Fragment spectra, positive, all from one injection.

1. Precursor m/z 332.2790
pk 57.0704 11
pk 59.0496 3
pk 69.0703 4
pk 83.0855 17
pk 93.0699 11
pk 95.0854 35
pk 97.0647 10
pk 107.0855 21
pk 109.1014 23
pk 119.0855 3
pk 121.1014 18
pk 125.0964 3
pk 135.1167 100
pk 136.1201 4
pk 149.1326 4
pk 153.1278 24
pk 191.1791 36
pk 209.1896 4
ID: Peaks explained: 153.1278 C10H17O+, 135.1167 C10H15+, 95.0854 C7H11+. Ion C18H38NO4+, likely [M+NH4]+ of C18H34O4; structure open. Eluted at 389 s.
Ranked candidates for C18H34O4 [M+NH4]+: CC(C)CC(C)(C#CC(C)(CC(C)C)OCCO)OCCO: 29%; not listed: 71%

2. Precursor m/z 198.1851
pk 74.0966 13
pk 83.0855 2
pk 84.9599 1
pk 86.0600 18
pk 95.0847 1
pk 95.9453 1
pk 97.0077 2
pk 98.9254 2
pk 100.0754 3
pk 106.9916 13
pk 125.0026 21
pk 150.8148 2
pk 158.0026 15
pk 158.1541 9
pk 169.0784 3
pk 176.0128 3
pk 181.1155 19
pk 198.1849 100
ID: Ion formula probably C12H24NO+. This spectrum alone may not be enough to confirm it. Eluted at 390 s.

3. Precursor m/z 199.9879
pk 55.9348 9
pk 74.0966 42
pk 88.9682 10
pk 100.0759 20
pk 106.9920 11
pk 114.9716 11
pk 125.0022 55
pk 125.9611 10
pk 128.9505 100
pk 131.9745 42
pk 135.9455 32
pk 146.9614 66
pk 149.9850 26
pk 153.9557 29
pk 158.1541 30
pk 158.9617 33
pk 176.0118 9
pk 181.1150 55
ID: Likely inorganic or metal-containing ion. Eluted at 384 s.

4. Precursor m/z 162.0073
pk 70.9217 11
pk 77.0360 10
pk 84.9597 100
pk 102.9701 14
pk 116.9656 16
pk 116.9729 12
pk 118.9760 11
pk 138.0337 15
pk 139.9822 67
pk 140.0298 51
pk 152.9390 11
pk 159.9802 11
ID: Likely inorganic or metal-containing ion. Eluted at 395 s.

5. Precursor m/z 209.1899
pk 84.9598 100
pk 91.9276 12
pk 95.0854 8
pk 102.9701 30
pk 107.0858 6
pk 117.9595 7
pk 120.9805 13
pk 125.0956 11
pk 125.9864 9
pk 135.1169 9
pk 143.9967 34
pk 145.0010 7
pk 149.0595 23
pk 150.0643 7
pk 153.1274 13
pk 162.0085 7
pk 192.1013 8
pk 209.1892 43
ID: Peaks explained: 153.1274 C10H17O+, 125.0956 C8H13O+. Ion formula probably C14H25O+. Some main peaks are unassigned, so the spectrum may be mixed. Eluted at 379 s.

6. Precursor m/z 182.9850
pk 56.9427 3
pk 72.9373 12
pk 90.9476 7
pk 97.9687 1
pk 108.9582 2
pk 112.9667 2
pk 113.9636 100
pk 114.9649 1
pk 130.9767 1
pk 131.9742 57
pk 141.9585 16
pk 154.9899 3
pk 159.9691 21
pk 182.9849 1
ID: Likely inorganic or metal-containing ion. Eluted at 383 s.

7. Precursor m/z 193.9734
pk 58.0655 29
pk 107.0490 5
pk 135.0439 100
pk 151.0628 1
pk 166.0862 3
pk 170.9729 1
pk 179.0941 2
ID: Likely inorganic or metal-containing ion. A better scan would help confirm this. Eluted at 376 s.

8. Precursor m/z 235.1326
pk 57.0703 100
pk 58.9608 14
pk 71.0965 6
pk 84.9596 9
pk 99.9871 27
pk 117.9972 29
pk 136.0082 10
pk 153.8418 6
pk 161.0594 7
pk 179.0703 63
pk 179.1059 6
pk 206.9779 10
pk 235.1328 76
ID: Assigned ions: 179.0703 C10H11O3+, 57.0703 C4H9+. Ion C14H19O3+, likely [M+H]+ of C14H18O3; structure open. Eluted at 380 s.

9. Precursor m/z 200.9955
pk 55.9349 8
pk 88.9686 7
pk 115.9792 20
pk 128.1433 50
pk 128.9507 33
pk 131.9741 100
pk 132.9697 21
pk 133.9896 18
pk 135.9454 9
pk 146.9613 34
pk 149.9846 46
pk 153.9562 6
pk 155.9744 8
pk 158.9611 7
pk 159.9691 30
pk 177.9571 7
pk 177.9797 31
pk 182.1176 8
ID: Likely inorganic or metal-containing ion. Eluted at 380 s.

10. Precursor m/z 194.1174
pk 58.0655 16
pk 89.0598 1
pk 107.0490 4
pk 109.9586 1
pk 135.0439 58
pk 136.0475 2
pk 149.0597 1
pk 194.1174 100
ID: Main product ions: 135.0439 C8H7O2+, 107.0490 C7H7O+, 58.0655 C3H8N+. Ion C11H16NO2+, likely [M]+ of C11H16NO2; structure open. Eluted at 369 s.
Ranked candidates for C11H16NO2 [M]+: (4-carboxyphenyl)methyl-trimethylazanium, C[N+](C)(C)Cc1ccc(C(=O)O)cc1: 56%; (3-carboxyphenyl)methyl-trimethylazanium, C[N+](C)(C)Cc1cccc(C(=O)O)c1: 6%; not listed: 38%

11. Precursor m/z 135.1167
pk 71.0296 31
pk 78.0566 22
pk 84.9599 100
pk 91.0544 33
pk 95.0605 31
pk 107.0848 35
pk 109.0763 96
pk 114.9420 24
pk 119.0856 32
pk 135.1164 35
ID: Peaks explained: 119.0856 C9H11+, 107.0848 C8H11+, 91.0544 C7H7+. The ion is C10H15+. May be an in-source fragment. Eluted at 390 s.

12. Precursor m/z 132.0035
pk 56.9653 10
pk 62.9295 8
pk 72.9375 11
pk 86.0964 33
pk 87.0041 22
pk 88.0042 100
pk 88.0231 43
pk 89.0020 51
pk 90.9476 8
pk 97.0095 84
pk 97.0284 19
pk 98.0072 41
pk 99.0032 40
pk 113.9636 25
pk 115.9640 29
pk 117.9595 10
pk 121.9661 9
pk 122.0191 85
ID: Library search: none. Formula: undetermined. Eluted at 393 s.

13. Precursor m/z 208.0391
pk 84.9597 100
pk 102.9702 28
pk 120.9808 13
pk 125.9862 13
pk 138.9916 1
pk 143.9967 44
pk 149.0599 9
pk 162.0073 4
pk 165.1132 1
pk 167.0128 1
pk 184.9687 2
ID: Probably not a sample metabolite as such: calcium adduct ion, CaC7H10N3O2+. Eluted at 384 s.

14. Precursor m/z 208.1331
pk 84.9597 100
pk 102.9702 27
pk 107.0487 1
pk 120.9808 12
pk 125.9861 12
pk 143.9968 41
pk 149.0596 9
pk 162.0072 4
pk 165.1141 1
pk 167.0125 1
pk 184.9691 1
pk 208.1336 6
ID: Ion formula probably C12H18NO2+. Some main peaks are unassigned, so the spectrum may be mixed. Eluted at 385 s.

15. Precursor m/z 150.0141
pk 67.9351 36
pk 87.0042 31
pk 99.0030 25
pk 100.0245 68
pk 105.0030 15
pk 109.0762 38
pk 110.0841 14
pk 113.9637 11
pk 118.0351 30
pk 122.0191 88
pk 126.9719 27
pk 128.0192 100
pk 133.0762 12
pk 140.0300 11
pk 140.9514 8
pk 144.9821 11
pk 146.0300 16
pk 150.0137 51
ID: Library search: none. Formula: undetermined. Neutral losses: CO to 122.0191. Eluted at 394 s.

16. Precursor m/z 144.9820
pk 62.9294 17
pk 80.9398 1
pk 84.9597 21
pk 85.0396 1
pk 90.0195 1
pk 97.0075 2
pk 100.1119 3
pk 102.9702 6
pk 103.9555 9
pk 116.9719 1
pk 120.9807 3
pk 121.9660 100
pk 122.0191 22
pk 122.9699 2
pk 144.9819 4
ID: Likely inorganic or metal-containing ion. Eluted at 392 s.

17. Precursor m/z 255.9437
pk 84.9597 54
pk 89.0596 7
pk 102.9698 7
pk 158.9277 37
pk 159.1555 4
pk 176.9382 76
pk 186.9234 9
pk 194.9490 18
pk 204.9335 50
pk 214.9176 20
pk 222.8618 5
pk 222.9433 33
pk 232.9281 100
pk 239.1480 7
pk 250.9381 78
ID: Likely inorganic or metal-containing ion. Eluted at 385 s.

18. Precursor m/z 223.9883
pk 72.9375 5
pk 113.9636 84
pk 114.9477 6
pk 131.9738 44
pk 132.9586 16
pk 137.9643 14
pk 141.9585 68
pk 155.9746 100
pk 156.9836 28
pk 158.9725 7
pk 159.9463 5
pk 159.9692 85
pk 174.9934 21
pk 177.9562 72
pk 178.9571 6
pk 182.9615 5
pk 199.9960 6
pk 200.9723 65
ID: Likely inorganic or metal-containing ion. Eluted at 370 s.

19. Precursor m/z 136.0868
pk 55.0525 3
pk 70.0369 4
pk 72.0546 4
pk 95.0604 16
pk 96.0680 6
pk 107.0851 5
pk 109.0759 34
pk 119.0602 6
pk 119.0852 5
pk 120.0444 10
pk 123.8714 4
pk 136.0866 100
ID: The ion is C7H10N3+. A better scan would help confirm this. Eluted at 388 s.

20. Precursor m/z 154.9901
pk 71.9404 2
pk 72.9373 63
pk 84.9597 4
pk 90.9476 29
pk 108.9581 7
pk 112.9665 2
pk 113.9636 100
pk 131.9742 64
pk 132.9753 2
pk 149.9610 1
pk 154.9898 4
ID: Likely inorganic or metal-containing ion. Eluted at 373 s.

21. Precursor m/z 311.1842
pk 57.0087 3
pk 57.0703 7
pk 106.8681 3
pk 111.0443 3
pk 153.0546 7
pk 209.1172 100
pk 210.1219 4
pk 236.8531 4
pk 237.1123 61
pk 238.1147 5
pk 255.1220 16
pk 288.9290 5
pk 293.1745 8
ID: Main product ions: 293.1745 C17H25O4+, 255.1220 C13H19O5+, 237.1123 C13H17O4+, 209.1172 C12H17O3+. Ion C17H27O5+, likely [M+H]+ of C17H26O5; structure open. Eluted at 375 s.

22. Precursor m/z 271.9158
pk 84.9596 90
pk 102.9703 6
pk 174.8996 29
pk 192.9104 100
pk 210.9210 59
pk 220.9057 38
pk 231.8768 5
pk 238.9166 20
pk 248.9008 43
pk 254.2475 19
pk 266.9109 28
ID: Likely inorganic or metal-containing ion. Eluted at 378 s.

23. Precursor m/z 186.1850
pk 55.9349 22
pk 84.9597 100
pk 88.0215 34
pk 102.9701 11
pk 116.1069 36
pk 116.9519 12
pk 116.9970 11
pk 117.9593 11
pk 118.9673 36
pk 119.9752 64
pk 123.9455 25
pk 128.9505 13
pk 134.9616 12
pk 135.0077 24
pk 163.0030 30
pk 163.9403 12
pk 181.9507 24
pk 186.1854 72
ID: Ion C11H24NO+, likely [M+H]+ of C11H23NO; structure open. Some main peaks are unassigned, so the spectrum may be mixed. Eluted at 394 s.

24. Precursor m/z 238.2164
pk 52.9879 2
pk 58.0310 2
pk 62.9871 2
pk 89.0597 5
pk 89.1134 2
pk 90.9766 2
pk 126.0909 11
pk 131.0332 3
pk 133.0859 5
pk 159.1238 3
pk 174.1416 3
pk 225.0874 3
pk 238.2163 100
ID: Ion formula probably C15H28NO+. Eluted at 383 s.

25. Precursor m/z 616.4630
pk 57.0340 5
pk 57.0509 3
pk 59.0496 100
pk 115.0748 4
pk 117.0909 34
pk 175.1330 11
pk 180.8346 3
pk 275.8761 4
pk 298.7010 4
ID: Main product ions: 175.1330 C9H19O3+, 117.0909 C6H13O2+, 59.0496 C3H7O+, 57.0340 C3H5O+. Likely PPG (10), CC(O)COC(C)COC(C)COC(C)COC(C)COC(C)COC(C)COC(C)COC(C)COC(C)CO (C30H62O11, [M+NH4]+). Likely class: Organooxygen compounds. Eluted at 376 s.
Ranked candidates for C30H62O11 [M+NH4]+: PPG (10), CC(O)COC(C)COC(C)COC(C)COC(C)COC(C)COC(C)COC(C)COC(C)COC(C)CO: 81%; CC(O)COC(C)COC(C)COC(C)COC(C)COCC(C)OCC(C)OCC(C)OCC(C)OCC(C)O: 6%; not listed: 13%

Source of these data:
Organism or sample type: Homo sapiens
Acquired on: Q Exactive
Study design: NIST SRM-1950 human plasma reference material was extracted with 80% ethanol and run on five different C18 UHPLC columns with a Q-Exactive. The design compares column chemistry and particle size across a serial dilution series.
Method: Kinetex 2.6 um C18
Material: serum (NIST SRM 1950)
Dose: dilution factor 625
Extract: 80% ethanol
Data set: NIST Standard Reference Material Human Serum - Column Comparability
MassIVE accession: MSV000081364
